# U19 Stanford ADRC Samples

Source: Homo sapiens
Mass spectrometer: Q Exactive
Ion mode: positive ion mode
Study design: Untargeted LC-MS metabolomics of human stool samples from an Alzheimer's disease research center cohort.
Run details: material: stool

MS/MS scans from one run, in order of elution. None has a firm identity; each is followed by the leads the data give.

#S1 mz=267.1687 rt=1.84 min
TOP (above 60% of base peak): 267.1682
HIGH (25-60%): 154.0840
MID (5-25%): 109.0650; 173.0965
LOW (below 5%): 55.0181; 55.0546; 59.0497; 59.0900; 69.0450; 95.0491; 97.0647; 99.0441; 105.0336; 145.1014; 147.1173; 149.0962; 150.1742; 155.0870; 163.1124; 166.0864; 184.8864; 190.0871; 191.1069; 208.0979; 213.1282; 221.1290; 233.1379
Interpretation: Small ions: 145.1014 C11H13+, 109.0650 C7H9O+, 99.0441 C5H7O2+, 95.0491 C6H7O+, 59.0497 C3H7O+.

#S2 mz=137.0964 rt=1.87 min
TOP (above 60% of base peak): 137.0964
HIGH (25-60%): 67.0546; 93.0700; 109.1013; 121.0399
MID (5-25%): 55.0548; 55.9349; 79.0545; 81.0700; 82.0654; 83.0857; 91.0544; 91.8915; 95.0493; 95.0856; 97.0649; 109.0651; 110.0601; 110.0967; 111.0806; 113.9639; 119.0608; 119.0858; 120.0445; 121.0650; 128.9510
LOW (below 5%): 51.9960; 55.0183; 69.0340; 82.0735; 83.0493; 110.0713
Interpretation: Fragments: 109.1013 C8H13+, 93.0700 C7H9+, 91.0544 C7H7+, 67.0546 C5H7+. Best ion formula, uncertain: C9H13O+.

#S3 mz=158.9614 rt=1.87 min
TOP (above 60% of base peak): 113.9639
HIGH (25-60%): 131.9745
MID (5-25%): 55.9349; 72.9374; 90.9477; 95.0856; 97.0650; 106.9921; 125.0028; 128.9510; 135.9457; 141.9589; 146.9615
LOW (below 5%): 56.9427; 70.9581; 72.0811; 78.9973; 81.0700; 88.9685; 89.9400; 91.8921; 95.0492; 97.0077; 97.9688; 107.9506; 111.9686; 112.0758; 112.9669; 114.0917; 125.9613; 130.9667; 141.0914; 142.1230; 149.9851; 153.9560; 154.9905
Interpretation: Likely inorganic or metal-containing ion.

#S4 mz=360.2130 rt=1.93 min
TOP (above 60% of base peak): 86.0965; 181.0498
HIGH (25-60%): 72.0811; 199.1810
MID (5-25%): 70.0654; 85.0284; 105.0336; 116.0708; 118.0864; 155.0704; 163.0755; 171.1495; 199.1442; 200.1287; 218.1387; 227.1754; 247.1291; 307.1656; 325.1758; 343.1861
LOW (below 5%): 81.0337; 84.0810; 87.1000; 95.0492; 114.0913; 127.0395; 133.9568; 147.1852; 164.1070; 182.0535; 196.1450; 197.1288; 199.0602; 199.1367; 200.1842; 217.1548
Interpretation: Main product ions: 199.1810 C11H23N2O+, 181.0498 C9H9O4+, 86.0965 C5H12N+, 72.0811 C4H10N+. [M+H]+ of C16H29N3O6; a weak lead is Leu-Ile-Asp, CCC(C)C(NC(=O)C(N)CC(C)C)C(=O)NC(CC(=O)O)C(=O)O or something close to it.
Ranked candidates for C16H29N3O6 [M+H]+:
- Leu-Leu-Asp, CC(C)CC(N)C(=O)NC(CC(C)C)C(=O)NC(CC(=O)O)C(=O)O (5%)
- Ile-Ile-Asp, CCC(C)C(N)C(=O)NC(C(=O)NC(CC(=O)O)C(=O)O)C(C)CC (4%)
- Leu-Ile-Asp, CCC(C)C(NC(=O)C(N)CC(C)C)C(=O)NC(CC(=O)O)C(=O)O (4%)
- none of these (87%)

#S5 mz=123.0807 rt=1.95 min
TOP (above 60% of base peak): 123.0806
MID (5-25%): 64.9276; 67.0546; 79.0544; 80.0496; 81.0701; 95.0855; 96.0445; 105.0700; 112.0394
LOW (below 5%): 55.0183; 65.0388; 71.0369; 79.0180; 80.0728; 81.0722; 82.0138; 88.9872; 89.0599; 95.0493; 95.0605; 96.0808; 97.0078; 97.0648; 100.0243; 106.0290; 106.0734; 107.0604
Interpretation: Ion formula C8H11O+; adduct and structure open.

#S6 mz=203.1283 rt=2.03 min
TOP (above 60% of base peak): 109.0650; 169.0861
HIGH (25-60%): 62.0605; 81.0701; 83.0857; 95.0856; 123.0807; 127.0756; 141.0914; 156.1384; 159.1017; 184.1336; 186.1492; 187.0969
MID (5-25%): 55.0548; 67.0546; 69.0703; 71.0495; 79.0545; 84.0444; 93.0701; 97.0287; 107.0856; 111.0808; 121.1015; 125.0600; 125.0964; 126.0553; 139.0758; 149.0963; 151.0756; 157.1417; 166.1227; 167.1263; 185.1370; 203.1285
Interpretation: Best ion formula, uncertain: C10H19O4+.

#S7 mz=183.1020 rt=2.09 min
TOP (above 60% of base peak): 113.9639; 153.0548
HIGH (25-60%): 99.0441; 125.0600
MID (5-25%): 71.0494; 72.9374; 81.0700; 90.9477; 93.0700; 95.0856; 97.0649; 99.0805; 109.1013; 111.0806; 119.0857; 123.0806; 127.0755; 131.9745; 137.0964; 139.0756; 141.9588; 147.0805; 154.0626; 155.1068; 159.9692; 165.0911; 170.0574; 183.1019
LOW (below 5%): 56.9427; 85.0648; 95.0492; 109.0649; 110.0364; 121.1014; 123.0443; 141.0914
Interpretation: Likely formula C10H14O3 ([M+H]+, ion C10H15O3+).

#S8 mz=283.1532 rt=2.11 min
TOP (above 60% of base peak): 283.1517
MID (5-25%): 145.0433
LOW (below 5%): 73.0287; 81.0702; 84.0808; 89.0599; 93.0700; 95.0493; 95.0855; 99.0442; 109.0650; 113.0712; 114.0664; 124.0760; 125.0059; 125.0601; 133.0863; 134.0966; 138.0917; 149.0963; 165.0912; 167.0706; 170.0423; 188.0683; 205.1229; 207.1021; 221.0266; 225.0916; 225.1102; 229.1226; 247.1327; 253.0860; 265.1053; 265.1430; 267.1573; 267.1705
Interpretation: Precursor loses H2O to 265.1430, 2 H2O to 247.1327, 3 H2O to 229.1226. Small ions: 133.0863 C6H13O3+, 124.0760 C7H10NO+, 114.0664 C4H8N3O+, 95.0493 C6H7O+, 89.0599 C4H9O2+. Often a marker: 133.0863 (polyethylene glycol unit), 89.0599 (polyethylene glycol unit); isomers are possible.

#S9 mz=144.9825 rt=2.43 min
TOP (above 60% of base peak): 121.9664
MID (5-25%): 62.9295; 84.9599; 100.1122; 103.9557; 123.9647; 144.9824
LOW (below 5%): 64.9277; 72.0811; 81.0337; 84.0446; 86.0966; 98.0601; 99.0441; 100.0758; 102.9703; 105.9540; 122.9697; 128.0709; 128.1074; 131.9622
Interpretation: Likely inorganic or metal-containing ion.

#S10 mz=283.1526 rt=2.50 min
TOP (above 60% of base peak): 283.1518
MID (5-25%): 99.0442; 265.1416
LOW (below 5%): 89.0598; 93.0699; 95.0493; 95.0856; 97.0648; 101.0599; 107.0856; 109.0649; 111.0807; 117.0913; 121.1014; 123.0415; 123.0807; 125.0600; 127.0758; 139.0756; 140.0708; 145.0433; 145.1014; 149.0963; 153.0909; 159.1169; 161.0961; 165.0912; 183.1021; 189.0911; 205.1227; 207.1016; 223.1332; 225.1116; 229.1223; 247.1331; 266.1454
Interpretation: Formula candidates: C13H24NaO5+ 0.25. Precursor loses H2O to 265.1416. Small ions: 165.0912 C10H13O2+, 123.0807 C8H11O+, 109.0649 C7H9O+, 99.0442 C5H7O2+, 95.0493 C6H7O+.

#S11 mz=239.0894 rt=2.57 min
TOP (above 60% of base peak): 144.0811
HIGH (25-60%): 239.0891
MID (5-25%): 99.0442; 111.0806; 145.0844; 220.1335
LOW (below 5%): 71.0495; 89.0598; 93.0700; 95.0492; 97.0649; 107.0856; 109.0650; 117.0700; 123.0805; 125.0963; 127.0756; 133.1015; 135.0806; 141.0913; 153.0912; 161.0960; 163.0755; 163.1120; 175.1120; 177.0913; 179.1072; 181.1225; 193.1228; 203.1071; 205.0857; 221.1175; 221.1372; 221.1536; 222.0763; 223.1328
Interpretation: Best ion formula, uncertain: C10H16NaO5+. Another ion of the same compound would help confirm this.

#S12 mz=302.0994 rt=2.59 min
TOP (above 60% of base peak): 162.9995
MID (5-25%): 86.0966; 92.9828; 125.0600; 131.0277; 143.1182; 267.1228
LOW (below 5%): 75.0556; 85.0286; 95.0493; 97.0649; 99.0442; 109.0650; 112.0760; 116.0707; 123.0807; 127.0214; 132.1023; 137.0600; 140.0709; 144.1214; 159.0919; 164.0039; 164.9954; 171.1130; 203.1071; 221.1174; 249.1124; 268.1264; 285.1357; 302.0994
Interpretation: Best ion formula, uncertain: C12H20N3O2S2+. This scan alone may not settle the call.

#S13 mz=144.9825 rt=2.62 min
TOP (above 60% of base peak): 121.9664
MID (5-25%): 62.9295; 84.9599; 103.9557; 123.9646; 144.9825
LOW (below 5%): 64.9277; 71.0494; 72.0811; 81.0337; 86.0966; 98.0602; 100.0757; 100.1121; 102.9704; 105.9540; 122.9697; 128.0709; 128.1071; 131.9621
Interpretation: Likely inorganic or metal-containing ion.

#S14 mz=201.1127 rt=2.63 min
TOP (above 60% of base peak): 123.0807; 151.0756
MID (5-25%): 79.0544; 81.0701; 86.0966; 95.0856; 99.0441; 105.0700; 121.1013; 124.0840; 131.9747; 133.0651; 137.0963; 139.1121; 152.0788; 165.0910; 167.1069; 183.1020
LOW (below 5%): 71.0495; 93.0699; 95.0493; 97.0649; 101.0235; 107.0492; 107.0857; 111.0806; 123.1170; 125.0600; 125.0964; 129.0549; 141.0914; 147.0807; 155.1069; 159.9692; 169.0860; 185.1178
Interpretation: Likely formula C10H16O4 ([M+H]+, ion C10H17O4+).
Ranked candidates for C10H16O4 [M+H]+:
- COC(=O)C1C(CC=O)CC(O)C1C (13%)
- COC(=O)C1CC2CCC1C(O)C2O (5%)
- 2-(4-methoxycarbonylcyclohexyl)acetic acid, COC(=O)C1CCC(CC(=O)O)CC1 (4%)
- methyl 5-(5-oxooxolan-2-yl)pentanoate, COC(=O)CCCCC1CCC(=O)O1 (3%)
- none of these (75%)

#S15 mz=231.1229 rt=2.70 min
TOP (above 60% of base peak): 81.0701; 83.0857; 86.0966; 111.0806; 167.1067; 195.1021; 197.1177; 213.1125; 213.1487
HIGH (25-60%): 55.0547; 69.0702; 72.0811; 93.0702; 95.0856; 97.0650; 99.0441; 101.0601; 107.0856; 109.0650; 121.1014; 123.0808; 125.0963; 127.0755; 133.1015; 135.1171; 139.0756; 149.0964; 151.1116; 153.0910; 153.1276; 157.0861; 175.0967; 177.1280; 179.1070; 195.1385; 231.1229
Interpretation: Precursor loses H2O to 213.1125, 2 H2O to 195.1021, CH2O2 + H2O to 167.1067, C6H10O5 to 69.0702. Small ions: 111.0806 C7H11O+, 99.0441 C5H7O2+, 86.0966 C5H12N+, 83.0857 C6H11+, 81.0701 C6H9+. Often a marker: 86.0966 (leucine or isoleucine immonium); isomers are possible.

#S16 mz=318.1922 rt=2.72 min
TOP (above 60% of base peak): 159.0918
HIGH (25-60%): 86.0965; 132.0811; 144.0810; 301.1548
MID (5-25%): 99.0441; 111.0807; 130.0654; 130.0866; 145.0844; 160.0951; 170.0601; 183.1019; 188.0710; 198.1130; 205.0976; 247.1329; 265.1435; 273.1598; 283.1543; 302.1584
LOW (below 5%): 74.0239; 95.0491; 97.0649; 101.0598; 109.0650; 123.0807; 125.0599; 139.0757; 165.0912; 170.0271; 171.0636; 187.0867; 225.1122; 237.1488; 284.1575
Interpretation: Best ion formula, uncertain: C15H28NO6+. This scan alone may not settle the call.
